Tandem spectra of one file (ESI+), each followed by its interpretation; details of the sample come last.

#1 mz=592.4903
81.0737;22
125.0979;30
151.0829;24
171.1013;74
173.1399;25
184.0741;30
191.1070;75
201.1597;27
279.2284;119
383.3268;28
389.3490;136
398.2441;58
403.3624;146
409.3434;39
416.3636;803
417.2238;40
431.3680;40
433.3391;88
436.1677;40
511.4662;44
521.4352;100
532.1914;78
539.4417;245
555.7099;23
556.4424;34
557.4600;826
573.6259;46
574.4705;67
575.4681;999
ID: Ion C36H66NO5+, likely [M+NH4]+ of C36H62O5; structure open. RT = 182 s.
Peak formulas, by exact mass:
171.1013 C9H15O3+
191.1070 C12H15O2+
416.3636 C28H48O2+•
521.4352 C36H57O2+ (loss of H9NO3)
557.4600 C36H61O4+ (loss of H2O + NH3)
575.4681 C36H63O5+ (loss of NH3)

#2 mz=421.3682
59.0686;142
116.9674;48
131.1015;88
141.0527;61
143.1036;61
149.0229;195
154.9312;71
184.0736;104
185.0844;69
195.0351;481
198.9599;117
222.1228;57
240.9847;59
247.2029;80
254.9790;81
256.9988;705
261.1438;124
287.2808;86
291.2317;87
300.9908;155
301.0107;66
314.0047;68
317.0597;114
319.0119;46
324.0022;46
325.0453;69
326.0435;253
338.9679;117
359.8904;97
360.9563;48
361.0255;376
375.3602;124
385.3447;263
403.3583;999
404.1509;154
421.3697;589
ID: Ion C27H49O3+, likely [M+H]+ of C27H48O3; structure open. RT = 214 s

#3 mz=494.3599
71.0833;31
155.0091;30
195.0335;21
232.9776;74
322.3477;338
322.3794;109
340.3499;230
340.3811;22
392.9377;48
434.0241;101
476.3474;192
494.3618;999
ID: The ion is C25H53NO6P+. A better scan would help confirm this. RT = 232 s

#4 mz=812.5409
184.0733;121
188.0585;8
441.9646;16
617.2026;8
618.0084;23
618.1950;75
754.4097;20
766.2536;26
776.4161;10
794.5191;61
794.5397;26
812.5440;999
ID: The ion is C44H79NO10P+. RT = 238 s

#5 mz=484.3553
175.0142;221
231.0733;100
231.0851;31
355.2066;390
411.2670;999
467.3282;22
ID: Ranked ion formulas (unconfirmed): C26H50N3O3S+ 0.23. RT = 245 s

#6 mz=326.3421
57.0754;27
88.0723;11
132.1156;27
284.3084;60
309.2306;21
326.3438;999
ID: Ion formula probably C21H44NO+. RT = 261 s

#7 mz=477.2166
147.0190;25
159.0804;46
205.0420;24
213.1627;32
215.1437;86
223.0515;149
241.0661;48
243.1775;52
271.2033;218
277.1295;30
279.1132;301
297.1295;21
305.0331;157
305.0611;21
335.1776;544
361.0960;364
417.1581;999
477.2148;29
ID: Ranked ion formulas (unconfirmed): C23H33N4O5S+ 0.08. RT = 277 s

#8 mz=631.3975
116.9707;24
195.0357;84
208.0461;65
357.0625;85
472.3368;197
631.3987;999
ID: The ion is C35H60KO7+. This ion alone may not settle the call. RT = 300 s

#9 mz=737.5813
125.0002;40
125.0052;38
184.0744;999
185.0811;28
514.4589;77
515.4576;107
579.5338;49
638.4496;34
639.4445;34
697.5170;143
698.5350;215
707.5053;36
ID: Ranked ion formulas (unconfirmed): C39H82N2O8P+ 0.12. RT = 305 s

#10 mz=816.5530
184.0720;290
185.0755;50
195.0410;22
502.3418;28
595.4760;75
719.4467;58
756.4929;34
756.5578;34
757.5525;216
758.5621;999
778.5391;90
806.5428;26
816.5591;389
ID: Ion formula probably C47H79NO8P+. RT = 340 s.
Peak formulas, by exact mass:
757.5525 C46H78O6P+ (loss of CHNO2)
758.5621 C46H79O6P+•
778.5391 C44H77NO8P+ (loss of C3H2)
816.5591 precursor

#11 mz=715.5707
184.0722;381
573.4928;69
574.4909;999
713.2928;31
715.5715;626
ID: Ion formula probably C40H80N2O6P+. RT = 357 s

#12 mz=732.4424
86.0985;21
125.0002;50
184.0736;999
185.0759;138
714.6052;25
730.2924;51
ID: Ion formula probably C37H67NO11P+. RT = 392 s.
Peak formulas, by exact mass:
125.0002 C2H6O4P+
184.0736 C5H15NO4P+

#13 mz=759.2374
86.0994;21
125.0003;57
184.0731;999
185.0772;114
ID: Ranked ion formulas (unconfirmed): C34H44KN2O15+ 0.09. RT = 400 s

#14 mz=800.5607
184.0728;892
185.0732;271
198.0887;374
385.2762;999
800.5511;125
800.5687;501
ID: A weak lead: PE O-40:6, C45H80NO7P, [M+Na]+. This ion alone may not settle the call. RT = 408 s

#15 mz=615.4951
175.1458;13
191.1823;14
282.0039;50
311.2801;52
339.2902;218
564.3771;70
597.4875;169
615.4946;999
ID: Ion formula probably C37H68NaO5+. RT = 422 s.
Peak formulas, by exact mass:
339.2902 C21H39O3+
597.4875 C37H66NaO4+ (loss of H2O)
615.4946 precursor

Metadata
Organism: Homo sapiens
Study design: Plasma from obese breast cancer survivors in a clinical weight loss study (low carbohydrate or low fat diet) was profiled by LC-MS, alongside rat plasma and mammary fat pad tissue from a parallel weight loss model.
Material: plasma
Method: QTOF positive mode
Dataset: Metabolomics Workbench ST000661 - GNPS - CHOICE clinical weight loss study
